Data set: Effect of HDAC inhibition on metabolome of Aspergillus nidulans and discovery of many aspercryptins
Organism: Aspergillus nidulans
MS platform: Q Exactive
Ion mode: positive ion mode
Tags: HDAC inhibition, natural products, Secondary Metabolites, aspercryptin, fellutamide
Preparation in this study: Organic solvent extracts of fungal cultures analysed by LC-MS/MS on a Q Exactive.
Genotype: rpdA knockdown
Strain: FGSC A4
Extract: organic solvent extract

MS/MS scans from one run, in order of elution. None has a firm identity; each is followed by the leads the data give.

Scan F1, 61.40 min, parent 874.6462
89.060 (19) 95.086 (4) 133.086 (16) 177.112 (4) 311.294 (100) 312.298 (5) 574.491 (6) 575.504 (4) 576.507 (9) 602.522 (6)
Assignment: C44H92NO15+; most likely C44H88O15 as [M+NH4]+. No structure assigned.
Fragment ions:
  89.060: C4H9O2+
  133.086: C6H13O3+
  177.112: C8H17O4+
  311.294: C20H39O2+
Chance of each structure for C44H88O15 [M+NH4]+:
  CCCCCCCCCCCCCCCCCC(=O)OCCOCCOCCOCCOCCOCCOCCOCCOCCOCCOCCOCCOCCO (in silico) 0.22
  none of these 0.78

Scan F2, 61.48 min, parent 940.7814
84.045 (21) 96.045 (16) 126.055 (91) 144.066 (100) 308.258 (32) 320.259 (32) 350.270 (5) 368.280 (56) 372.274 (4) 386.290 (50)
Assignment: Low-mass fragments fit 144.066 C6H10NO3+, 126.055 C6H8NO2+, 96.045 C5H6NO+, 84.045 C4H6NO+. Possible markers: 84.045 (glutamate or glutamine fragment). No confident formula. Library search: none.

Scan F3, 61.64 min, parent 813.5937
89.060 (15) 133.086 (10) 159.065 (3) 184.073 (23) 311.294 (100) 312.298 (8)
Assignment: [M+H]+ of C42H84O14; a weak lead is CCCCCCCCCCCCCCCCCC(=O)OCCOCCOCCOCCOCCOCCOCCOCCOCCOCCOCCOCCO or something close to it.
Fragment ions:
  89.060: C4H9O2+
  133.086: C6H13O3+
  184.073: C9H12O4+•
  311.294: C20H39O2+
Chance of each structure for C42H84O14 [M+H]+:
  CCCCCCCCCCCCCCCCCC(=O)OCCOCCOCCOCCOCCOCCOCCOCCOCCOCCOCCOCCO 0.66
  none of these 0.34

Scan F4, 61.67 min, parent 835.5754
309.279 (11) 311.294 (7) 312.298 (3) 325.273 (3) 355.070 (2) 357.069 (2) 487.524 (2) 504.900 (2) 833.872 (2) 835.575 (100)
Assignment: Best ion formula, uncertain: C42H84NaO14+. This ion alone may not settle the call.

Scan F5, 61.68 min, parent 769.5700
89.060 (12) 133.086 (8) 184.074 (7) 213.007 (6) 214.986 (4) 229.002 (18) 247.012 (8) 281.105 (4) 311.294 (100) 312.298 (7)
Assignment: Low-mass fragments fit 133.086 C6H13O3+, 89.060 C4H9O2+. No confident formula. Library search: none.

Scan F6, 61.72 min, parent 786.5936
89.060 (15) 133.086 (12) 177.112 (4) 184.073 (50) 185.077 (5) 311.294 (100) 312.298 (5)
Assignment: Low-mass fragments fit 133.086 C6H13O3+, 89.060 C4H9O2+. Possible markers: 89.060 (polyethylene glycol unit). No confident formula. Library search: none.

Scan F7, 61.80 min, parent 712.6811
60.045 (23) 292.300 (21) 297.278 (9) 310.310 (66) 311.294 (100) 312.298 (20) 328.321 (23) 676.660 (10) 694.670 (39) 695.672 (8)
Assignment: Ion formula C44H90NO5+; adduct and structure open.

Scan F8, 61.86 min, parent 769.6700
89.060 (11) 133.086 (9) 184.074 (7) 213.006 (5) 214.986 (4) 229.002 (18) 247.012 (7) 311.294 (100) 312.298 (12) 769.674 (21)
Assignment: Low-mass fragments fit 133.086 C6H13O3+, 89.060 C4H9O2+. No confident formula. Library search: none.
